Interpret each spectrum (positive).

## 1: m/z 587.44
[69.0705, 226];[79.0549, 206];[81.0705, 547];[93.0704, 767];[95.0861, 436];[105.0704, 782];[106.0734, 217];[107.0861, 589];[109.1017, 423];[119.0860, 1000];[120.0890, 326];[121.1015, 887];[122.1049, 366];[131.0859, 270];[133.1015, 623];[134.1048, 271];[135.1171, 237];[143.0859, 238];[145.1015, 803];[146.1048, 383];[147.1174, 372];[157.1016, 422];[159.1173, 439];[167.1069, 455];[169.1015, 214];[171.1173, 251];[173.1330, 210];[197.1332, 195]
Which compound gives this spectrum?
Low-mass fragments fit 173.1330 C13H17+, 171.1173 C13H15+, 169.1015 C13H13+, 167.1069 C10H15O2+, 159.1173 C12H15+, 157.1016 C12H13+, 147.1174 C11H15+, 145.1015 C11H13+, 143.0859 C11H11+, 135.1171 C10H15+, 133.1015 C10H13+, 131.0859 C10H11+, 119.0860 C9H11+, 109.1017 C8H13+, 107.0861 C8H11+, 105.0704 C8H9+, 95.0861 C7H11+, 93.0704 C7H9+, 81.0705 C6H9+, 79.0549 C6H7+. No formula scored well. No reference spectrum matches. Elutes at 484 s.

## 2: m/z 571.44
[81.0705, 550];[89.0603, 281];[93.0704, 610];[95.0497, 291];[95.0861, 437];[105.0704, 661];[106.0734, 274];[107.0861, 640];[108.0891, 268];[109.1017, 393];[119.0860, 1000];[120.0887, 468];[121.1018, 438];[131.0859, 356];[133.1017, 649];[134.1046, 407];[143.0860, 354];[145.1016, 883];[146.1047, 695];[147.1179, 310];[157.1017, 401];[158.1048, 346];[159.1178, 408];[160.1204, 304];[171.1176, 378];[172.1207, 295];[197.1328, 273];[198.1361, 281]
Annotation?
Low-mass fragments fit 171.1176 C13H15+, 157.1017 C12H13+, 145.1016 C11H13+, 143.0860 C11H11+, 133.1017 C10H13+, 131.0859 C10H11+, 119.0860 C9H11+, 109.1017 C8H13+, 107.0861 C8H11+, 105.0704 C8H9+, 95.0861 C7H11+, 95.0497 C6H7O+, 93.0704 C7H9+, 89.0603 C4H9O2+, 81.0705 C6H9+. Possible markers: 89.0603 (polyethylene glycol unit). No formula scored well. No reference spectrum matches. Elutes at 484 s.

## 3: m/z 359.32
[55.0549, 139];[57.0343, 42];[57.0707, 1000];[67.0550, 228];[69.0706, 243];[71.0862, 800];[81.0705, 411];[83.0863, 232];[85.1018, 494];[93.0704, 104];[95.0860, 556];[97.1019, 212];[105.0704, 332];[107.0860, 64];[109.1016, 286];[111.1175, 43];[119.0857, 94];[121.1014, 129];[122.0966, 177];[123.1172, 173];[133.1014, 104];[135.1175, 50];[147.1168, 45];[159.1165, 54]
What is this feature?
Low-mass fragments fit 159.1165 C12H15+, 133.1014 C10H13+, 123.1172 C9H15+, 122.0966 C8H12N+, 119.0857 C9H11+, 109.1016 C8H13+, 107.0860 C8H11+, 105.0704 C8H9+, 95.0860 C7H11+, 93.0704 C7H9+, 85.1018 C6H13+, 81.0705 C6H9+. No formula scored well. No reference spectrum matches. Elutes at 485 s.

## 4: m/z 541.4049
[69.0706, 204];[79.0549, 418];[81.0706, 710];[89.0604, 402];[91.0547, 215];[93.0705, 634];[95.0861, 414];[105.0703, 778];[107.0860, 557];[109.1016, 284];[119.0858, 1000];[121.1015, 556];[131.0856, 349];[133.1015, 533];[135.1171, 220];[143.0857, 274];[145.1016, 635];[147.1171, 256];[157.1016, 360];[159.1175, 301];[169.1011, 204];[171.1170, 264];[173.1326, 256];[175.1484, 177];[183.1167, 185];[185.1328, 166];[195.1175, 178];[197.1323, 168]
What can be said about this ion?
Low-mass fragments fit 173.1326 C13H17+, 171.1170 C13H15+, 169.1011 C13H13+, 159.1175 C12H15+, 157.1016 C12H13+, 147.1171 C11H15+, 145.1016 C11H13+, 143.0857 C11H11+, 135.1171 C10H15+, 133.1015 C10H13+, 131.0856 C10H11+, 119.0858 C9H11+, 109.1016 C8H13+, 107.0860 C8H11+, 105.0703 C8H9+, 95.0861 C7H11+, 93.0705 C7H9+, 91.0547 C7H7+, 89.0604 C4H9O2+. Possible markers: 91.0547 (benzyl or tropylium), 89.0604 (polyethylene glycol unit). No formula scored well. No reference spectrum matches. Elutes at 485 s.

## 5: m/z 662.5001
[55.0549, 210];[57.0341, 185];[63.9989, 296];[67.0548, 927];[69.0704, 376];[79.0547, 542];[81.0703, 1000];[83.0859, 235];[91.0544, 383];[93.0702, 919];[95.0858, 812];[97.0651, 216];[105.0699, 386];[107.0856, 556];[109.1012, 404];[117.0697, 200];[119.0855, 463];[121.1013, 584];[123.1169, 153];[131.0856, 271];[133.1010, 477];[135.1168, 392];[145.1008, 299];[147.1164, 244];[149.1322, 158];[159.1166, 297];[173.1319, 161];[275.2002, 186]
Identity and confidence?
Low-mass fragments fit 159.1166 C12H15+, 149.1322 C11H17+, 145.1008 C11H13+, 135.1168 C10H15+, 133.1010 C10H13+, 131.0856 C10H11+, 123.1169 C9H15+, 119.0855 C9H11+, 117.0697 C9H9+, 109.1012 C8H13+, 107.0856 C8H11+, 105.0699 C8H9+, 97.0651 C6H9O+, 95.0858 C7H11+, 93.0702 C7H9+, 91.0544 C7H7+, 83.0859 C6H11+, 81.0703 C6H9+, 79.0547 C6H7+, 69.0704 C5H9+, 67.0548 C5H7+. Possible markers: 91.0544 (benzyl or tropylium). No formula scored well. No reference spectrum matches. Elutes at 487 s.

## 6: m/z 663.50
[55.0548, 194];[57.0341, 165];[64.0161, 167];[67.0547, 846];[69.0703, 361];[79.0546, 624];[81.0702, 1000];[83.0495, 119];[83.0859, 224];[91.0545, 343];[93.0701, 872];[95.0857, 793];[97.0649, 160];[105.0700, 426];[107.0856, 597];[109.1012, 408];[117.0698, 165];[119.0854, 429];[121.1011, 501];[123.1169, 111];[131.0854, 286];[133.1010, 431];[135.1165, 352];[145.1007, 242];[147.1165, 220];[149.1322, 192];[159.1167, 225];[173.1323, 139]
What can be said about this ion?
Low-mass fragments fit 173.1323 C13H17+, 159.1167 C12H15+, 149.1322 C11H17+, 147.1165 C11H15+, 135.1165 C10H15+, 133.1010 C10H13+, 131.0854 C10H11+, 123.1169 C9H15+, 119.0854 C9H11+, 117.0698 C9H9+, 109.1012 C8H13+, 107.0856 C8H11+, 105.0700 C8H9+, 97.0649 C6H9O+, 95.0857 C7H11+, 93.0701 C7H9+, 91.0545 C7H7+, 83.0859 C6H11+, 83.0495 C5H7O+, 81.0702 C6H9+, 79.0546 C6H7+, 69.0703 C5H9+, 67.0547 C5H7+, 57.0341 C3H5O+, 55.0548 C4H7+. Possible markers: 91.0545 (benzyl or tropylium). No formula scored well. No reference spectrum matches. Elutes at 487 s.

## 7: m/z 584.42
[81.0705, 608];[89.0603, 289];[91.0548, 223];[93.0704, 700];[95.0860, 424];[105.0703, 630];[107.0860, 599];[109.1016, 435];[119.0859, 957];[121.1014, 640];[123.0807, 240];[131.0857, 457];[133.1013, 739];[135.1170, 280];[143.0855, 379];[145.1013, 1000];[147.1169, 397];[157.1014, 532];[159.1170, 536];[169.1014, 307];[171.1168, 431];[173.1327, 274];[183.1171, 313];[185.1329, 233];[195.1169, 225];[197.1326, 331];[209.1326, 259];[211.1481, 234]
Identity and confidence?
Low-mass fragments fit 173.1327 C13H17+, 171.1168 C13H15+, 169.1014 C13H13+, 159.1170 C12H15+, 157.1014 C12H13+, 147.1169 C11H15+, 145.1013 C11H13+, 143.0855 C11H11+, 135.1170 C10H15+, 133.1013 C10H13+, 131.0857 C10H11+, 123.0807 C8H11O+, 119.0859 C9H11+, 109.1016 C8H13+, 107.0860 C8H11+, 105.0703 C8H9+, 95.0860 C7H11+, 93.0704 C7H9+, 91.0548 C7H7+, 89.0603 C4H9O2+, 81.0705 C6H9+. Possible markers: 91.0548 (benzyl or tropylium), 89.0603 (polyethylene glycol unit). No formula scored well. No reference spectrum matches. Elutes at 489 s.

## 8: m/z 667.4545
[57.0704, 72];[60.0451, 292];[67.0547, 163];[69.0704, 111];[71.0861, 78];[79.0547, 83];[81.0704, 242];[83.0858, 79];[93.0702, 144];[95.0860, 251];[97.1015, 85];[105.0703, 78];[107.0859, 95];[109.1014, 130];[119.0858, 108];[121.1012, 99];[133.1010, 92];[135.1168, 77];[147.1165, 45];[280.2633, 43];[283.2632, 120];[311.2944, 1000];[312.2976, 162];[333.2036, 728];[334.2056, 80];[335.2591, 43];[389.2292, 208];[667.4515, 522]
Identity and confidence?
Low-mass fragments fit 135.1168 C10H15+, 133.1010 C10H13+, 119.0858 C9H11+, 109.1014 C8H13+, 107.0859 C8H11+, 105.0703 C8H9+, 97.1015 C7H13+, 95.0860 C7H11+, 93.0702 C7H9+, 83.0858 C6H11+, 81.0704 C6H9+, 79.0547 C6H7+, 71.0861 C5H11+, 69.0704 C5H9+, 67.0547 C5H7+, 57.0704 C4H9+. No formula scored well. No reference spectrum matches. Elutes at 489 s.

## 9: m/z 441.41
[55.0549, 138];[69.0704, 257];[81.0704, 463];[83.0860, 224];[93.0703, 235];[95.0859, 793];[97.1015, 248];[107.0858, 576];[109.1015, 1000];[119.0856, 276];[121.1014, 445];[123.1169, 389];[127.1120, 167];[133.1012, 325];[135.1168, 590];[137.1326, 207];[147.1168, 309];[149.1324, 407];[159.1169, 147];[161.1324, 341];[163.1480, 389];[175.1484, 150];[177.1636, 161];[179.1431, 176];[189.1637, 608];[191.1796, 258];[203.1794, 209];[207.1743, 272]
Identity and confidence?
Low-mass fragments fit 163.1480 C12H19+, 161.1324 C12H17+, 159.1169 C12H15+, 149.1324 C11H17+, 147.1168 C11H15+, 137.1326 C10H17+, 135.1168 C10H15+, 133.1012 C10H13+, 127.1120 C8H15O+, 123.1169 C9H15+, 119.0856 C9H11+, 109.1015 C8H13+, 107.0858 C8H11+, 97.1015 C7H13+, 95.0859 C7H11+, 93.0703 C7H9+, 83.0860 C6H11+, 81.0704 C6H9+, 69.0704 C5H9+. No formula scored well. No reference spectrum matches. Elutes at 490 s.

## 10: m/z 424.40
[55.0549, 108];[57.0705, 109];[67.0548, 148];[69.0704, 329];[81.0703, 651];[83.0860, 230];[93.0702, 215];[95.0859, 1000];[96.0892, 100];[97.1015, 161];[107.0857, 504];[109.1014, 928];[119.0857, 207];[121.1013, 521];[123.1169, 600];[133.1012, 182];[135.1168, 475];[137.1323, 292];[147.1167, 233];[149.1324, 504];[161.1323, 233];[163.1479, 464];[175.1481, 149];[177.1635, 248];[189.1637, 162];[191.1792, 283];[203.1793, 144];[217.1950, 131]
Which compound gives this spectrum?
Tentative composition C31H51+. What was isolated is the M+1 isotope of that ion. (p = 0.83). Elutes at 490 s.

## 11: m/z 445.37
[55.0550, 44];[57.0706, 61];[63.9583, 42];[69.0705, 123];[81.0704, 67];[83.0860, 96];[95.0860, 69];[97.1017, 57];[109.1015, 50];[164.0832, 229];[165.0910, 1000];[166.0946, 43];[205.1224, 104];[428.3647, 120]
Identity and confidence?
Low-mass fragments fit 97.1017 C7H13+, 95.0860 C7H11+, 83.0860 C6H11+, 81.0704 C6H9+, 69.0705 C5H9+. No formula scored well. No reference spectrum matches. Elutes at 491 s.

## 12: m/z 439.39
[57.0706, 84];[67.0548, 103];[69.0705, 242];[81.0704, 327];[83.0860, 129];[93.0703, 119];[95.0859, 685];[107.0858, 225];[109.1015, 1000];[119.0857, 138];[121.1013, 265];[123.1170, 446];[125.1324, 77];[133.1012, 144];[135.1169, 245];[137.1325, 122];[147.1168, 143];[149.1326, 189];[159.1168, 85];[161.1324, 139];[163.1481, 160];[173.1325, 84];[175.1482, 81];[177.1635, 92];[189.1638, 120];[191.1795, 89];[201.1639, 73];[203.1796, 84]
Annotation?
Low-mass fragments fit 173.1325 C13H17+, 163.1481 C12H19+, 161.1324 C12H17+, 159.1168 C12H15+, 149.1326 C11H17+, 147.1168 C11H15+, 137.1325 C10H17+, 135.1169 C10H15+, 133.1012 C10H13+, 125.1324 C9H17+, 123.1170 C9H15+, 119.0857 C9H11+, 109.1015 C8H13+, 107.0858 C8H11+, 95.0859 C7H11+, 93.0703 C7H9+, 83.0860 C6H11+, 81.0704 C6H9+, 69.0705 C5H9+, 67.0548 C5H7+. No formula scored well. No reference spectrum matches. Elutes at 491 s.

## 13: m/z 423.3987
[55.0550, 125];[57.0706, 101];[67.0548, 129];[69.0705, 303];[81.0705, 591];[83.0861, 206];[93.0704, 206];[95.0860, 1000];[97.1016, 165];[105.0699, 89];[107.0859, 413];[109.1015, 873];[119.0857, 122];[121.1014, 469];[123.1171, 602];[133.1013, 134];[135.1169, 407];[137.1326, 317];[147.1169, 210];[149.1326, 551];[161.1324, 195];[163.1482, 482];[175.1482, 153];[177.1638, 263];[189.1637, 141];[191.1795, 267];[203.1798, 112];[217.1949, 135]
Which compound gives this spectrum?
Low-mass fragments fit 163.1482 C12H19+, 161.1324 C12H17+, 149.1326 C11H17+, 147.1169 C11H15+, 137.1326 C10H17+, 135.1169 C10H15+, 133.1013 C10H13+, 123.1171 C9H15+, 119.0857 C9H11+, 109.1015 C8H13+, 107.0859 C8H11+, 105.0699 C8H9+, 97.1016 C7H13+, 95.0860 C7H11+, 93.0704 C7H9+, 83.0861 C6H11+, 81.0705 C6H9+, 67.0548 C5H7+. No formula scored well. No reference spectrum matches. Elutes at 491 s.

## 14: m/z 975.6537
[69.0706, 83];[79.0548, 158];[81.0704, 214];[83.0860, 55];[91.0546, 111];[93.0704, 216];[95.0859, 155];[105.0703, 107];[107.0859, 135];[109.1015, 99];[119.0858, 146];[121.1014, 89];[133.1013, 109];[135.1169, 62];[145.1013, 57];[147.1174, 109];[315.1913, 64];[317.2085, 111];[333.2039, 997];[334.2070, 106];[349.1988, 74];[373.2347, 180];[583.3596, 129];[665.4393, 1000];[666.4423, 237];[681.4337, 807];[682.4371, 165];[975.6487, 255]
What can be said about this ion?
Low-mass fragments fit 147.1174 C11H15+, 145.1013 C11H13+, 135.1169 C10H15+, 133.1013 C10H13+, 119.0858 C9H11+, 109.1015 C8H13+, 107.0859 C8H11+, 105.0703 C8H9+, 95.0859 C7H11+, 93.0704 C7H9+, 91.0546 C7H7+, 83.0860 C6H11+, 81.0704 C6H9+, 79.0548 C6H7+. No formula scored well. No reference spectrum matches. Elutes at 491 s.

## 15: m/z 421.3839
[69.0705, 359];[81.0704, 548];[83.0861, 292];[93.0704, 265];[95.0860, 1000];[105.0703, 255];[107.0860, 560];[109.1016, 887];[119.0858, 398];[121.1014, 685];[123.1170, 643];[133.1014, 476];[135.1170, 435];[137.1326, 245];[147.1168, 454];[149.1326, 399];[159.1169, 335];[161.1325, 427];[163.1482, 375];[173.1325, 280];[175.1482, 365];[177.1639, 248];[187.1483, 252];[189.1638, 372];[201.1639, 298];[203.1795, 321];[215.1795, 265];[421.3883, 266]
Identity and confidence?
Low-mass fragments fit 173.1325 C13H17+, 163.1482 C12H19+, 161.1325 C12H17+, 159.1169 C12H15+, 149.1326 C11H17+, 147.1168 C11H15+, 137.1326 C10H17+, 135.1170 C10H15+, 133.1014 C10H13+, 123.1170 C9H15+, 119.0858 C9H11+, 109.1016 C8H13+, 107.0860 C8H11+, 105.0703 C8H9+, 95.0860 C7H11+, 93.0704 C7H9+, 83.0861 C6H11+, 81.0704 C6H9+. No formula scored well. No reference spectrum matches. Elutes at 492 s.

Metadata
Sample origin: Euphorbiaceae
MS platform: Q-Exactive Plus
Preparation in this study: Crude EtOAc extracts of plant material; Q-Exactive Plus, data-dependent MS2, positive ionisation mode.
Method: Q-Exactive Plus, ddMS2, positive mode
Extract: ethyl acetate
Material: plant crude extract
Setting: New Caledonia
Project: New Caledonian Euphorbiaceae part1
